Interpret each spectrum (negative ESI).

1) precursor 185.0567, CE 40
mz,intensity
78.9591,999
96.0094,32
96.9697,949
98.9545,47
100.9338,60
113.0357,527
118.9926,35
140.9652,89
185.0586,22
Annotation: Ion formula probably C7H9N2O4-. Much of the strong signal is not assigned to this ion. The spectrum may be mixed. It comes off at 6.3 min.

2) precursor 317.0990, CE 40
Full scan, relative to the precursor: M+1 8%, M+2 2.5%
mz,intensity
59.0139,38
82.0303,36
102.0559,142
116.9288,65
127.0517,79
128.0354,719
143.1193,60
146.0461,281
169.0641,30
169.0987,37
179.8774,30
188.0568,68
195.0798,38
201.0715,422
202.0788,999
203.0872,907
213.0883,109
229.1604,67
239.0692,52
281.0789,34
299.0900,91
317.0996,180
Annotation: C12H17N2O8-; most likely C12H18N2O8 as [M-H]-. No structure assigned. It comes off at 6.3 min.

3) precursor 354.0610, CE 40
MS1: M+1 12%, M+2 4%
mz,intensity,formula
58.0302,33,
74.0249,58,C2H4NO2-
80.9653,658,HO3S-
87.0567,36,
99.0569,110,C4H7N2O-
128.0356,186,C5H6NO3-
135.0563,45,C7H7N2O-
143.0464,335,C5H7N2O3-
153.0666,59,C7H9N2O2-
179.0471,135,C8H7N2O3-
181.0289,86,C4H9N2O4S-
197.0565,40,C8H9N2O4-
201.0713,378,
202.0788,999,
202.9775,33,
203.0873,806,
210.0884,87,C9H12N3O3-
225.0185,167,C5H9N2O6S-
254.0794,80,
272.0886,65,C10H14N3O6- (loss of H2O3S)
336.0505,202,C10H14N3O8S- (loss of H2O)
354.0612,667,C10H16N3O9S- precursor
Annotation: Tentatively Glutathionesulfonic acid, NC(CCC(=O)NC(CS(=O)(=O)O)C(=O)NCC(=O)O)C(=O)O or a related isomer (C10H17N3O9S, [M-H]-). Confidence 0.66. It comes off at 6.4 min.
Ranked candidates for C10H17N3O9S [M-H]-: 0.66 Glutathionesulfonic acid, NC(CCC(=O)NC(CS(=O)(=O)O)C(=O)NCC(=O)O)C(=O)O; 0.34 not listed

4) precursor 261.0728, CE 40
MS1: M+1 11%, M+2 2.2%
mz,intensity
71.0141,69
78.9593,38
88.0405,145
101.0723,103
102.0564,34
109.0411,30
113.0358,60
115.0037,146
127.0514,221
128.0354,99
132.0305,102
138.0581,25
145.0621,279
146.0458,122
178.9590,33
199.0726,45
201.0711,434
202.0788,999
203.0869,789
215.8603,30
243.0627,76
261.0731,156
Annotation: Ion formula probably C9H13N2O7-. Much of the strong signal is not assigned to this ion. It comes off at 6.4 min.

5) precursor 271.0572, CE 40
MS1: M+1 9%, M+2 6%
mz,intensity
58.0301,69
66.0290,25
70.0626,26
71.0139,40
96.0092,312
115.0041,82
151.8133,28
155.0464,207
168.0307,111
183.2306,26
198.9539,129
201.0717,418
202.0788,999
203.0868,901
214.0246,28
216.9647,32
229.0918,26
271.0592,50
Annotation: Fragments with one fitting formula: 155.0464 C6H7N2O3-, 115.0041 C4H3O4-, 96.0092 C4H2NO2-, 58.0301 C2H4NO-. It comes off at 6.4 min.

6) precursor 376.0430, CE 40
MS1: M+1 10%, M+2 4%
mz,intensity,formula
80.9651,167,HO3S-
94.9812,35,
121.9918,46,C2H4NO3S-
128.0352,52,C5H6NO3-
150.0175,86,C5H5NNaO3-
164.0032,35,
175.0494,54,C7H8N2NaO2-
181.0597,163,C6H10N2NaO3-
185.9835,45,
201.0712,474,
202.0788,999,
203.0110,46,
203.0868,893,
219.0393,61,C8H8N2NaO4-
221.0575,37,
232.0704,55,C9H11N3NaO3-
247.0012,55,C5H8N2NaO6S-
250.0801,31,
276.0609,211,
294.0722,59,
358.0327,57,C10H13N3NaO8S- (loss of H2O)
376.0434,754,C10H15N3NaO9S- precursor
Annotation: Tentatively Glutathionesulfonic acid, NC(CCC(=O)NC(CS(=O)(=O)O)C(=O)NCC(=O)O)C(=O)O or a related isomer (C10H17N3O9S, [M+Na-2H]-). Another ion of the same compound would help confirm this. Confidence 0.61. It comes off at 6.4 min.

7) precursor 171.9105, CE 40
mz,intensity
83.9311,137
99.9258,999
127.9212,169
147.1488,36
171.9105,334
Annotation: Probably not a sample metabolite as such: chromium adduct ion, CrC2O6-. Confidence 0.70. It comes off at 6.4 min.

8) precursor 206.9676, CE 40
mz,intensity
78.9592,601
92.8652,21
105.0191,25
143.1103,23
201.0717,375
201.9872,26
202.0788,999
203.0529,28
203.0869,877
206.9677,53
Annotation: Composition C3H5NaO7P-; not identified further. Another ion of the same compound would help confirm this. Much of the strong signal is not assigned to this ion. It comes off at 6.4 min.

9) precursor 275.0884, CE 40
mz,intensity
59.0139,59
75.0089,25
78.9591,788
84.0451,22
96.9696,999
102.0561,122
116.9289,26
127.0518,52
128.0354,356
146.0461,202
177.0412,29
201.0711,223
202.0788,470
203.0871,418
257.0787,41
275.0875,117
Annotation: Ion formula probably C10H15N2O7-. The spectrum may be mixed. It comes off at 6.4 min.

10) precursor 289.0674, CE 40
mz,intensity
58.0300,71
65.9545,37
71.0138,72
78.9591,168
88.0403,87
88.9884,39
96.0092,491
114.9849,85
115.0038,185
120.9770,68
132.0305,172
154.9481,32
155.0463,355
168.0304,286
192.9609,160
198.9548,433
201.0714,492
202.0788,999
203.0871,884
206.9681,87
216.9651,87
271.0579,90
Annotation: Ion formula probably C10H13N2O8-. Another ion of the same compound would help confirm this. Much of the strong signal is not assigned to this ion. The spectrum may be mixed. It comes off at 6.4 min.

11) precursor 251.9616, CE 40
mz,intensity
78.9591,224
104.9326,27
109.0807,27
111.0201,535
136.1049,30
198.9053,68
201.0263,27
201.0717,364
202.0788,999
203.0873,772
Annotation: Likely multiply charged ion. Another ion of the same compound would help confirm this. Confidence 0.90. It comes off at 6.5 min.

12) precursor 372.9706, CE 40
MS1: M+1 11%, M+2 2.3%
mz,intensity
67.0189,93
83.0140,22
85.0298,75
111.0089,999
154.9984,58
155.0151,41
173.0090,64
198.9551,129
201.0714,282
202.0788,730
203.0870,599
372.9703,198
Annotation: Fragments with one fitting formula: 111.0089 C5H3O3-, 85.0298 C4H5O2-, 67.0189 C4H3O-. It comes off at 6.5 min.

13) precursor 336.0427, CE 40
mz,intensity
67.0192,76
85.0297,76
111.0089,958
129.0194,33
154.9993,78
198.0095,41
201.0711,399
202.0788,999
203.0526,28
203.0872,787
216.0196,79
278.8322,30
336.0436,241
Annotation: Tentative formulas, best first: C18H11NO4P-, score 0.11. Fragments with one fitting formula: 111.0089 C5H3O3-, 85.0297 C4H5O2-, 67.0192 C4H3O-. It comes off at 6.5 min.

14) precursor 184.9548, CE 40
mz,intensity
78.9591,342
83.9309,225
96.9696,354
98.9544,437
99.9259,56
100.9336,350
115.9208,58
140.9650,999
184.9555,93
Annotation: Likely inorganic or metal-containing ion. Confidence 0.80. It comes off at 6.5 min.

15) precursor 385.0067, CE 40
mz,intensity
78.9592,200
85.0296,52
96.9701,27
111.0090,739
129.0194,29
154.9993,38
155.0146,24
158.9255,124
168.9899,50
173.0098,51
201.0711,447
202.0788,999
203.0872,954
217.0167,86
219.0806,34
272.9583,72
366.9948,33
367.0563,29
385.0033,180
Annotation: Fragments with one fitting formula: 173.0098 C6H5O6-, 111.0090 C5H3O3-, 85.0296 C4H5O2-. The spectrum may be mixed. It comes off at 6.5 min.

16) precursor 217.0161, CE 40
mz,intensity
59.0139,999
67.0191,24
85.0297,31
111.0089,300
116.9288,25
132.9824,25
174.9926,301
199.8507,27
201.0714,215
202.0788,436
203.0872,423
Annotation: Fragments with one fitting formula: 111.0089 C5H3O3-, 59.0139 C2H3O2-. The spectrum may be mixed. It comes off at 6.5 min.

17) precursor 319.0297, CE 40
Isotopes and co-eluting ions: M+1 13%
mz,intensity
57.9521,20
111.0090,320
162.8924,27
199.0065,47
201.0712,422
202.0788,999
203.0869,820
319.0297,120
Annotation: Tentative formulas, best first: C17H13Cl2O2-, score 0.18. Fragments with one fitting formula: 111.0090 C5H3O3-. It comes off at 6.5 min.

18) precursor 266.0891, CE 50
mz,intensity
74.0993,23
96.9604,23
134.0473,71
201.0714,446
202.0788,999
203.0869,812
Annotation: Ion formula probably C10H12N5O4-. Much of the strong signal is not assigned to this ion. It comes off at 6.5 min.

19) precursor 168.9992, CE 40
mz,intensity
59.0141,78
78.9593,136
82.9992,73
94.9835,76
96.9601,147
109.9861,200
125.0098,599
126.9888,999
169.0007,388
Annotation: Probably not a sample metabolite as such: magnesium adduct ion, MgC5H5O5-. Confidence 0.58. The spectrum may be mixed. It comes off at 6.6 min.

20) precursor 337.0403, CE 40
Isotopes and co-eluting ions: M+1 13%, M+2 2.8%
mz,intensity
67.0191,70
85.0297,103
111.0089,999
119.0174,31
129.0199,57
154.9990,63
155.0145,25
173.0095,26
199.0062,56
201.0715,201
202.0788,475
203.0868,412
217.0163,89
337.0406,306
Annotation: Fragments with one fitting formula: 129.0199 C5H5O4-, 111.0089 C5H3O3-, 85.0297 C4H5O2-, 67.0191 C4H3O-. It comes off at 6.6 min.

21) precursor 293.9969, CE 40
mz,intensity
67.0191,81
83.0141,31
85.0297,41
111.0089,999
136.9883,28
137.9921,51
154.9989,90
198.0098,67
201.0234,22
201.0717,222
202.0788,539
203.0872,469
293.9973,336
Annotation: Fragments with one fitting formula: 67.0191 C4H3O-. It comes off at 6.6 min.

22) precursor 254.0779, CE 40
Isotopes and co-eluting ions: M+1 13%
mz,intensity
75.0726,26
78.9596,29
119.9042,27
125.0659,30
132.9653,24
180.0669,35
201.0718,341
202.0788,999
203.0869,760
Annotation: Composition C10H12N3O5-; not identified further. Another ion of the same compound would help confirm this. Much of the strong signal is not assigned to this ion. It comes off at 6.6 min.

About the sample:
Acquired on: Thermo Orbitrap Exploris 120
Sample: run type: pooled QC; chromatography: HILIC; Atlantis Premier BEH Z-HILIC Column (2.1 × 100 mm, 1.7 μm); material: Tumor cells
Data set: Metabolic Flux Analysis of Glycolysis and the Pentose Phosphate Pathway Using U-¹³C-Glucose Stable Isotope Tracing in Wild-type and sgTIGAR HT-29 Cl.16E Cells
